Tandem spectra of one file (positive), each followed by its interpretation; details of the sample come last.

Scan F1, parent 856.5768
peak_mz=60.082, i=6, annotation=C3H10N+
peak_mz=67.055, i=11, annotation=C5H7+
peak_mz=69.071, i=4, annotation=C5H9+
peak_mz=71.074, i=7
peak_mz=71.086, i=4, annotation=C5H11+
peak_mz=79.055, i=7, annotation=C6H7+
peak_mz=81.070, i=11, annotation=C6H9+
peak_mz=86.097, i=55, annotation=C5H12N+
peak_mz=91.055, i=8, annotation=C7H7+
peak_mz=93.070, i=7, annotation=C7H9+
peak_mz=95.086, i=9, annotation=C7H11+
peak_mz=98.985, i=3
peak_mz=104.107, i=3
peak_mz=105.070, i=5, annotation=C8H9+
peak_mz=107.086, i=3
peak_mz=109.101, i=4
peak_mz=117.070, i=3
peak_mz=119.086, i=3
peak_mz=125.000, i=21
peak_mz=131.086, i=3
peak_mz=146.982, i=16, annotation=C2H5NaO4P+
peak_mz=184.073, i=100
peak_mz=185.077, i=5
peak_mz=673.515, i=9
peak_mz=674.519, i=6
peak_mz=797.507, i=7, annotation=C45H75NaO8P+ (C3H9N lost)
peak_mz=798.514, i=3
peak_mz=856.581, i=4, annotation=C48H84NNaO8P+ (precursor)
Annotation: Tentative composition C48H84NNaO8P+. This scan alone may not settle the call. Retention time: 4.2 min.

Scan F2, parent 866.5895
peak_mz=71.074, i=4
peak_mz=86.097, i=32, annotation=C5H12N+
peak_mz=98.984, i=4
peak_mz=104.107, i=3
peak_mz=125.000, i=23, annotation=C2H6O4P+
peak_mz=184.073, i=100
peak_mz=185.077, i=7
Annotation: Tentatively the lipid PC 40:6;O2 (C48H84NO10P, [M+H]+). Retention time: 4.3 min.

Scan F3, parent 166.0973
peak_mz=54.034, i=5, annotation=C3H4N+
peak_mz=56.050, i=11, annotation=C3H6N+
peak_mz=59.061, i=6, annotation=C2H7N2+
peak_mz=67.055, i=6, annotation=C5H7+ (C3H5N3O lost)
peak_mz=68.050, i=6, annotation=C4H6N+ (C4H6N2O lost)
peak_mz=81.045, i=11, annotation=C4H5N2+ (C4H7NO lost)
peak_mz=81.070, i=5, annotation=C6H9+ (C2H3N3O lost)
peak_mz=83.024, i=18, annotation=C3H3N2O+ (C5H9N lost)
peak_mz=83.061, i=32, annotation=C4H7N2+ (C4H5NO lost)
peak_mz=84.045, i=6, annotation=C4H6NO+ (C4H6N2 lost)
peak_mz=95.049, i=5, annotation=C6H7O+ (C2H5N3 lost)
peak_mz=95.061, i=6, annotation=C5H7N2+ (C3H5NO lost)
peak_mz=97.076, i=10, annotation=C5H9N2+ (C3H3NO lost)
peak_mz=98.072, i=5, annotation=C4H8N3+ (C4H4O lost)
peak_mz=107.061, i=13, annotation=C6H7N2+ (C2H5NO lost)
peak_mz=109.076, i=9, annotation=C6H9N2+ (C2H3NO lost)
peak_mz=120.081, i=30
peak_mz=122.071, i=23, annotation=C6H8N3+ (C2H4O lost)
peak_mz=123.066, i=6
peak_mz=123.080, i=9
peak_mz=123.092, i=6, annotation=C7H11N2+ (HNCO lost)
peak_mz=124.051, i=11, annotation=C5H6N3O+ (C3H6 lost)
peak_mz=124.087, i=98, annotation=C6H10N3+ (C2H2O lost)
peak_mz=125.082, i=100
peak_mz=142.967, i=5
peak_mz=148.087, i=15, annotation=C8H10N3+ (H2O lost)
peak_mz=150.102, i=5
peak_mz=166.097, i=28, annotation=C8H12N3O+ (precursor)
Annotation: Likely formula C8H11N3O ([M+H]+, ion C8H12N3O+). Retention time: 4.3 min.
Chance of each structure for C8H11N3O [M+H]+: N-(2,5-dimethylpyrimidin-4-yl)acetamide, CC(=O)Nc1nc(C)ncc1C (in silico) (9%); CC(=O)Nc1cnc(C)nc1C (in silico) (4%); CC(=O)Nc1nc(C)cnc1C (in silico) (4%); something else (83%)

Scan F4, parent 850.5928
peak_mz=60.081, i=5, annotation=C3H10N+
peak_mz=71.073, i=3
peak_mz=86.097, i=29, annotation=C5H12N+
peak_mz=98.984, i=3
peak_mz=104.107, i=2
peak_mz=125.000, i=20, annotation=C2H6O4P+
peak_mz=184.073, i=100
peak_mz=185.077, i=6
Annotation: Tentatively the lipid PC 40:6;O (C48H84NO9P, [M+H]+). Retention time: 4.4 min.

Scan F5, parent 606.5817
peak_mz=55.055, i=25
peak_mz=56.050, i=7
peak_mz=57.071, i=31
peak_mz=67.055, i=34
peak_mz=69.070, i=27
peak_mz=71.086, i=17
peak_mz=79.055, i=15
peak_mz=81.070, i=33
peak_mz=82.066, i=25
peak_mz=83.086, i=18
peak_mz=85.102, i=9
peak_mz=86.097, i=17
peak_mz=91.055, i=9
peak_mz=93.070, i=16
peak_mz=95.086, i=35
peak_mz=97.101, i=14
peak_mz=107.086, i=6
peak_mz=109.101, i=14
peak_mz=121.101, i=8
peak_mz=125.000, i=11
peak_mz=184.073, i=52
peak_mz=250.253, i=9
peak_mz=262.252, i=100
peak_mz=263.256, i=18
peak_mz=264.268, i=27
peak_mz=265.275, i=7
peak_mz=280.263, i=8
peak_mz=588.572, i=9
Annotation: Small ions: 121.101 C9H13+, 109.101 C8H13+, 107.086 C8H11+, 97.101 C7H13+, 95.086 C7H11+, 93.070 C7H9+, 91.055 C7H7+, 86.097 C5H12N+, 85.102 C6H13+, 83.086 C6H11+, 82.066 C5H8N+, 81.070 C6H9+, 79.055 C6H7+, 71.086 C5H11+, 69.070 C5H9+, 67.055 C5H7+, 57.071 C4H9+, 56.050 C3H6N+, 55.055 C4H7+. Retention time: 4.3 min.

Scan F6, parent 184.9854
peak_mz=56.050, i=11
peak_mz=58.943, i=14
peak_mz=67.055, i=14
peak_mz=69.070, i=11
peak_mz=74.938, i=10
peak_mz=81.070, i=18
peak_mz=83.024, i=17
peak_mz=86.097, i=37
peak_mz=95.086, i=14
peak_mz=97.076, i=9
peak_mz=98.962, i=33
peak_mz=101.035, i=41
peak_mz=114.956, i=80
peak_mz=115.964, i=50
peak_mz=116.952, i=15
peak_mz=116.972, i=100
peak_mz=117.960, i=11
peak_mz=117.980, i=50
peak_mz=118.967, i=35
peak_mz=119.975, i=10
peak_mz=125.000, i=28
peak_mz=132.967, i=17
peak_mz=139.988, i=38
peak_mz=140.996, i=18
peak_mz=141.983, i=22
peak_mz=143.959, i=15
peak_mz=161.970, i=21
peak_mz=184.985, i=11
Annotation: Likely inorganic or metal-containing ion. Retention time: 4.4 min.

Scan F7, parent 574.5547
peak_mz=55.055, i=6, annotation=C4H7+
peak_mz=56.050, i=5, annotation=C3H6N+
peak_mz=57.071, i=3
peak_mz=67.055, i=10, annotation=C5H7+
peak_mz=69.070, i=4, annotation=C5H9+
peak_mz=71.086, i=2
peak_mz=79.055, i=5, annotation=C6H7+
peak_mz=81.070, i=9, annotation=C6H9+
peak_mz=82.066, i=20, annotation=C5H8N+
peak_mz=83.086, i=3
peak_mz=91.055, i=3
peak_mz=93.070, i=4, annotation=C7H9+
peak_mz=94.066, i=2
peak_mz=95.086, i=7, annotation=C7H11+
peak_mz=96.081, i=4, annotation=C6H10N+
peak_mz=109.101, i=3
peak_mz=250.253, i=8, annotation=C17H32N+
peak_mz=262.252, i=100, annotation=C18H32N+
peak_mz=263.256, i=15
peak_mz=280.263, i=10, annotation=C18H34NO+
peak_mz=556.543, i=2
peak_mz=574.556, i=8, annotation=C38H72NO2+ (precursor)
Annotation: Probably Cer 38:2;O2, C38H73NO3, as [M+H-H2O]+. Retention time: 4.1 min.

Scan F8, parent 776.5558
peak_mz=55.055, i=5, annotation=C4H7+
peak_mz=57.071, i=3
peak_mz=60.081, i=6, annotation=C3H10N+
peak_mz=67.055, i=13, annotation=C5H7+
peak_mz=69.070, i=3
peak_mz=71.074, i=3
peak_mz=79.055, i=11, annotation=C6H7+
peak_mz=81.070, i=9, annotation=C6H9+
peak_mz=86.097, i=29, annotation=C5H12N+
peak_mz=87.100, i=3
peak_mz=91.055, i=13, annotation=C7H7+
peak_mz=93.070, i=9, annotation=C7H9+
peak_mz=95.086, i=6, annotation=C7H11+
peak_mz=98.984, i=4
peak_mz=105.070, i=6, annotation=C8H9+
peak_mz=107.086, i=4
peak_mz=117.070, i=4
peak_mz=119.086, i=4
peak_mz=121.101, i=3
peak_mz=125.000, i=19, annotation=C2H6O4P+
peak_mz=131.086, i=4
peak_mz=184.073, i=100
peak_mz=185.077, i=8
peak_mz=294.314, i=3
peak_mz=385.273, i=30
peak_mz=386.277, i=10
peak_mz=387.288, i=4
peak_mz=392.292, i=9, annotation=C20H43NO4P+
Annotation: Tentative composition C45H79NO7P+. Retention time: 4.2 min.

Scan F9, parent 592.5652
peak_mz=55.055, i=4, annotation=C4H7+
peak_mz=56.050, i=4, annotation=C3H6N+
peak_mz=57.070, i=2
peak_mz=60.045, i=2
peak_mz=67.055, i=6, annotation=C5H7+
peak_mz=69.070, i=3
peak_mz=79.055, i=4, annotation=C6H7+
peak_mz=81.070, i=6, annotation=C6H9+
peak_mz=82.066, i=20, annotation=C5H8N+
peak_mz=83.086, i=2
peak_mz=86.097, i=2
peak_mz=93.070, i=3
peak_mz=95.086, i=5, annotation=C7H11+
peak_mz=96.081, i=4, annotation=C6H10N+
peak_mz=107.086, i=2
peak_mz=184.073, i=7
peak_mz=250.252, i=6
peak_mz=262.252, i=100, annotation=C18H32N+
peak_mz=263.256, i=16
peak_mz=280.263, i=9, annotation=C18H34NO+
peak_mz=281.267, i=2
peak_mz=574.555, i=9, annotation=C38H72NO2+ (H2O lost)
peak_mz=575.560, i=4
Annotation: Tentatively the lipid Cer 38:2;O2 (C38H73NO3, [M+H]+). Retention time: 4.1 min.

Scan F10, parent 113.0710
peak_mz=54.035, i=15, annotation=C3H4N+ (C2H5NO lost)
peak_mz=56.050, i=3
peak_mz=60.045, i=4, annotation=C2H6NO+ (C3H3N lost)
peak_mz=68.050, i=4, annotation=C4H6N+ (CH3NO lost)
peak_mz=69.034, i=3
peak_mz=69.070, i=2
peak_mz=70.029, i=4
peak_mz=70.066, i=9, annotation=C4H8N+ (HNCO lost)
peak_mz=71.061, i=4
peak_mz=72.045, i=3
peak_mz=73.077, i=3
peak_mz=83.061, i=100, annotation=C4H7N2+ (CH2O lost)
peak_mz=84.064, i=4
peak_mz=85.076, i=4
peak_mz=86.060, i=2
peak_mz=86.072, i=7
peak_mz=88.005, i=4
peak_mz=89.002, i=9
peak_mz=95.061, i=7, annotation=C5H7N2+ (H2O lost)
peak_mz=96.008, i=2
peak_mz=111.075, i=3
peak_mz=111.092, i=13
peak_mz=113.071, i=6, annotation=C5H9N2O+ (precursor)
Annotation: Likely formula C5H8N2O ([M+H]+, ion C5H9N2O+). Retention time: 4.0 min.

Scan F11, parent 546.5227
peak_mz=55.055, i=5, annotation=C4H7+
peak_mz=56.050, i=5, annotation=C3H6N+
peak_mz=57.070, i=3
peak_mz=67.055, i=7, annotation=C5H7+
peak_mz=69.070, i=4
peak_mz=79.055, i=5, annotation=C6H7+
peak_mz=81.070, i=7, annotation=C6H9+
peak_mz=82.066, i=22, annotation=C5H8N+
peak_mz=83.086, i=3
peak_mz=93.070, i=4
peak_mz=95.086, i=5, annotation=C7H11+
peak_mz=96.081, i=4
peak_mz=108.081, i=2
peak_mz=109.101, i=3
peak_mz=184.073, i=3
peak_mz=250.252, i=6
peak_mz=262.252, i=100, annotation=C18H32N+
peak_mz=263.256, i=18
peak_mz=264.268, i=5, annotation=C18H34N+
peak_mz=280.263, i=11, annotation=C18H34NO+
peak_mz=281.266, i=2
peak_mz=528.513, i=2
peak_mz=546.525, i=9, annotation=C36H68NO2+ (precursor)
Annotation: Tentatively the lipid Cer 36:2;O2 (C36H69NO3, [M+H-H2O]+). Retention time: 4.0 min.

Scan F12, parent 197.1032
peak_mz=55.055, i=21, annotation=C4H7+
peak_mz=56.050, i=14, annotation=C3H6N+
peak_mz=57.071, i=12, annotation=C4H9+
peak_mz=67.055, i=35, annotation=C5H7+
peak_mz=69.070, i=26, annotation=C5H9+
peak_mz=70.066, i=18, annotation=C4H8N+
peak_mz=71.050, i=13, annotation=C4H7O+
peak_mz=74.097, i=16
peak_mz=79.055, i=23, annotation=C6H7+
peak_mz=81.034, i=13, annotation=C5H5O+
peak_mz=81.070, i=39, annotation=C6H9+
peak_mz=83.049, i=14, annotation=C5H7O+
peak_mz=83.086, i=13, annotation=C6H11+
peak_mz=85.029, i=12, annotation=C4H5O2+
peak_mz=91.055, i=100
peak_mz=93.070, i=23
peak_mz=95.050, i=13, annotation=C6H7O+
peak_mz=95.060, i=17, annotation=C5H7N2+
peak_mz=95.086, i=31
peak_mz=97.065, i=12, annotation=C6H9O+
peak_mz=105.070, i=12
peak_mz=107.086, i=17
peak_mz=110.071, i=17, annotation=C5H8N3+ (C3H5NO2 lost)
peak_mz=113.082, i=57, annotation=C4H9N4+ (C4H4O2 lost)
peak_mz=137.082, i=37, annotation=C6H9N4+ (C2H4O2 lost)
peak_mz=155.093, i=39, annotation=C6H11N4O+ (C2H2O lost)
peak_mz=179.093, i=37, annotation=C8H11N4O+ (H2O lost)
peak_mz=197.103, i=22, annotation=C8H13N4O2+ (precursor)
Annotation: Likely formula C8H12N4O2 ([M+H]+, ion C8H13N4O2+). This scan alone may not settle the call. Retention time: 4.5 min.

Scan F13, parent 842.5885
peak_mz=60.081, i=6, annotation=C3H10N+
peak_mz=71.074, i=4
peak_mz=81.070, i=2
peak_mz=86.097, i=33, annotation=C5H12N+
peak_mz=87.100, i=3
peak_mz=98.985, i=3
peak_mz=104.107, i=4
peak_mz=125.000, i=22, annotation=C2H6O4P+
peak_mz=184.073, i=100
peak_mz=185.077, i=9
peak_mz=186.078, i=4
Annotation: Tentatively the lipid PC 38:4;O2 (C46H84NO10P, [M+H]+). Retention time: 4.2 min.

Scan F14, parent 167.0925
peak_mz=56.050, i=10, annotation=C3H6N+
peak_mz=59.061, i=7, annotation=C2H7N2+
peak_mz=67.055, i=5, annotation=C5H7+
peak_mz=70.066, i=6, annotation=C4H8N+ (C3H3N3O lost)
peak_mz=79.055, i=5
peak_mz=81.045, i=9, annotation=C4H5N2+ (C3H6N2O lost)
peak_mz=81.070, i=6
peak_mz=83.061, i=21, annotation=C4H7N2+ (C3H4N2O lost)
peak_mz=84.045, i=5, annotation=C4H6NO+ (C3H5N3 lost)
peak_mz=93.070, i=6
peak_mz=97.076, i=7, annotation=C5H9N2+ (C2H2N2O lost)
peak_mz=98.072, i=7, annotation=C4H8N3+ (C3H3NO lost)
peak_mz=107.061, i=9, annotation=C6H7N2+ (CH4N2O lost)
peak_mz=109.076, i=12, annotation=C6H9N2+ (CH2N2O lost)
peak_mz=110.072, i=6, annotation=C5H8N3+ (C2H3NO lost)
peak_mz=111.092, i=7, annotation=C6H11N2+ (CN2O lost)
peak_mz=120.081, i=23
peak_mz=122.071, i=17, annotation=C6H8N3+ (CH3NO lost)
peak_mz=123.080, i=5
peak_mz=123.092, i=5
peak_mz=124.087, i=86, annotation=C6H10N3+ (HNCO lost)
peak_mz=125.082, i=100, annotation=C5H9N4+ (C2H2O lost)
peak_mz=126.066, i=5, annotation=C5H8N3O+ (C2H3N lost)
peak_mz=126.103, i=5
peak_mz=148.087, i=10
peak_mz=150.102, i=7
peak_mz=165.114, i=16
peak_mz=167.093, i=10, annotation=C7H11N4O+ (precursor)
Annotation: Likely formula C7H10N4O ([M+H]+, ion C7H11N4O+). Retention time: 4.5 min.

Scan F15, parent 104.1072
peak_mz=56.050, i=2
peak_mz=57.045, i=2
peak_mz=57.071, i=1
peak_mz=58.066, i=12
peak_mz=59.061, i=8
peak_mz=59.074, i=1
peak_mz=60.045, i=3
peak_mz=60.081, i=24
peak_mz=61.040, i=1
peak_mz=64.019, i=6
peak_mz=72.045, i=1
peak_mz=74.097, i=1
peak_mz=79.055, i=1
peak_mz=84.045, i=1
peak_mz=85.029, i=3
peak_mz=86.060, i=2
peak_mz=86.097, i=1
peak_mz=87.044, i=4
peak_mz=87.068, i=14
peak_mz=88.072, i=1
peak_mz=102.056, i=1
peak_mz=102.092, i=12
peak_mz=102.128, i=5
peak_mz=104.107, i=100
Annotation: Tentative composition C5H14NO+. Possibly formed in the source. Retention time: 4.1 min.

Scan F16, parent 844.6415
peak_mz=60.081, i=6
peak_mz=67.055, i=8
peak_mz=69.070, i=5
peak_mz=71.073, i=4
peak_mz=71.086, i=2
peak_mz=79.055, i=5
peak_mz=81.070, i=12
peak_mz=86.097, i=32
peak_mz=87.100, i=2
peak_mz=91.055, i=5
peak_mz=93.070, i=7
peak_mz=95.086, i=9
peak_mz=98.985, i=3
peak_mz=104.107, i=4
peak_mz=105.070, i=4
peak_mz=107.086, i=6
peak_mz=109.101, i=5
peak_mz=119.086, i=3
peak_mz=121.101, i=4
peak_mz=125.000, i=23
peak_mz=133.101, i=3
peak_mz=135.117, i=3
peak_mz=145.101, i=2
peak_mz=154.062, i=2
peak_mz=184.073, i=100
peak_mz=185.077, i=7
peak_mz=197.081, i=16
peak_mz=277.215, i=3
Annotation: Small ions: 109.101 C8H13+, 107.086 C8H11+, 95.086 C7H11+, 93.070 C7H9+, 86.097 C5H12N+, 81.070 C6H9+, 69.070 C5H9+, 67.055 C5H7+, 60.081 C3H10N+. Retention time: 4.4 min.

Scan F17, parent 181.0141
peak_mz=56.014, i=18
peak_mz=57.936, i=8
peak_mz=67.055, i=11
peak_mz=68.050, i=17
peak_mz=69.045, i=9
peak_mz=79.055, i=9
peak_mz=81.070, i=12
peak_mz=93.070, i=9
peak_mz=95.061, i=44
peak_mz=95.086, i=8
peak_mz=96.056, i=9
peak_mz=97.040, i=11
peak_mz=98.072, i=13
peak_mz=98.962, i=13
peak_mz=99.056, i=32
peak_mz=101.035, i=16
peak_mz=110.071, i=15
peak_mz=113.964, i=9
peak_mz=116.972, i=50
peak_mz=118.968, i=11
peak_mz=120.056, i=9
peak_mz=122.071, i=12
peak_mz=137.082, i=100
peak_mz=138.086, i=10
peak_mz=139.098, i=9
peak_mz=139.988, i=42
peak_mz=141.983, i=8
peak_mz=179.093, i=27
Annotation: Small ions: 101.035 C3H5N2O2+. Retention time: 4.0 min.

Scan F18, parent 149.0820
peak_mz=56.050, i=6, annotation=C3H6N+ (C4H3N3 lost)
peak_mz=66.035, i=13, annotation=C4H4N+ (C3H5N3 lost)
peak_mz=67.030, i=38, annotation=C3H3N2+ (C4H6N2 lost)
peak_mz=68.050, i=15, annotation=C4H6N+ (C3H3N3 lost)
peak_mz=79.055, i=7
peak_mz=80.050, i=11, annotation=C5H6N+ (C2H3N3 lost)
peak_mz=81.045, i=12, annotation=C4H5N2+ (C3H4N2 lost)
peak_mz=81.070, i=6
peak_mz=82.065, i=5, annotation=C5H8N+ (C2HN3 lost)
peak_mz=83.061, i=6, annotation=C4H7N2+ (C3H2N2 lost)
peak_mz=93.070, i=7
peak_mz=95.061, i=7, annotation=C5H7N2+ (C2H2N2 lost)
peak_mz=105.070, i=8
peak_mz=106.040, i=8, annotation=C5H4N3+ (C2H5N lost)
peak_mz=107.061, i=47, annotation=C6H7N2+ (CH2N2 lost)
peak_mz=108.057, i=13, annotation=C5H6N3+ (C2H3N lost)
peak_mz=108.069, i=25, annotation=C6H8N2+•
peak_mz=109.077, i=14, annotation=C6H9N2+ (CN2 lost)
peak_mz=110.072, i=15, annotation=C5H8N3+ (C2HN lost)
peak_mz=110.084, i=8
peak_mz=111.079, i=30
peak_mz=121.028, i=6
peak_mz=121.076, i=6
peak_mz=122.071, i=29, annotation=C6H8N3+ (HCN lost)
peak_mz=122.096, i=5
peak_mz=124.087, i=6
peak_mz=134.071, i=6
peak_mz=149.082, i=100, annotation=C7H9N4+ (precursor)
Annotation: Likely formula C7H8N4 ([M+H]+, ion C7H9N4+). Retention time: 4.1 min.

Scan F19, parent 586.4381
peak_mz=55.055, i=5, annotation=C4H7+
peak_mz=57.071, i=26, annotation=C4H9+
peak_mz=67.055, i=8, annotation=C5H7+
peak_mz=69.070, i=4, annotation=C5H9+
peak_mz=79.055, i=6, annotation=C6H7+
peak_mz=81.070, i=7, annotation=C6H9+
peak_mz=82.066, i=24, annotation=C5H8N+
peak_mz=93.070, i=4, annotation=C7H9+
peak_mz=95.086, i=5, annotation=C7H11+
peak_mz=96.081, i=4, annotation=C6H10N+
peak_mz=170.036, i=7
peak_mz=174.031, i=5, annotation=C6H9NO3P+
peak_mz=250.062, i=32, annotation=C12H13NO3P+
peak_mz=250.252, i=4
peak_mz=262.253, i=100, annotation=C18H32N+
peak_mz=263.256, i=16
peak_mz=264.268, i=15, annotation=C18H34N+
peak_mz=306.125, i=20, annotation=C16H21NO3P+
peak_mz=307.128, i=4
peak_mz=362.187, i=27, annotation=C20H29NO3P+
peak_mz=363.191, i=7
peak_mz=418.250, i=34, annotation=C24H37NO3P+
peak_mz=419.253, i=8
peak_mz=474.312, i=33, annotation=C28H45NO3P+
peak_mz=475.316, i=8
peak_mz=530.376, i=35, annotation=C32H53NO3P+ (C4H8 lost)
peak_mz=531.377, i=12
peak_mz=586.437, i=17, annotation=C36H61NO3P+ (precursor)
Annotation: Likely formula C36H60NO3P ([M+H]+, ion C36H61NO3P+). This scan alone may not settle the call. Retention time: 4.4 min.
Chance of each structure for C36H60NO3P [M+H]+: CCCCN(CCCC)P(=O)(Oc1ccc(C(C)(C)C)cc1C(C)(C)C)Oc1ccc(C(C)(C)C)cc1C(C)(C)C (in silico) (9%); CC(C)(C)c1cc(C(C)(C)C)c(OP(N)(=O)Oc2c(C(C)(C)C)cc(C(C)(C)C)cc2C(C)(C)C)c(C(C)(C)C)c1 (in silico) (3%); something else (88%)

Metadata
Species: Mus musculus
Instrument: Q Exactive
Study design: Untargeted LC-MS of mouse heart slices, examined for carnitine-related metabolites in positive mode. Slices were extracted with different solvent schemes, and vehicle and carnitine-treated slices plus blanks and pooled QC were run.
Extract: dichloromethane-methanol (3:1)
Method: C8 column, positive mode, Q Exactive
Material: heart slices
Dataset: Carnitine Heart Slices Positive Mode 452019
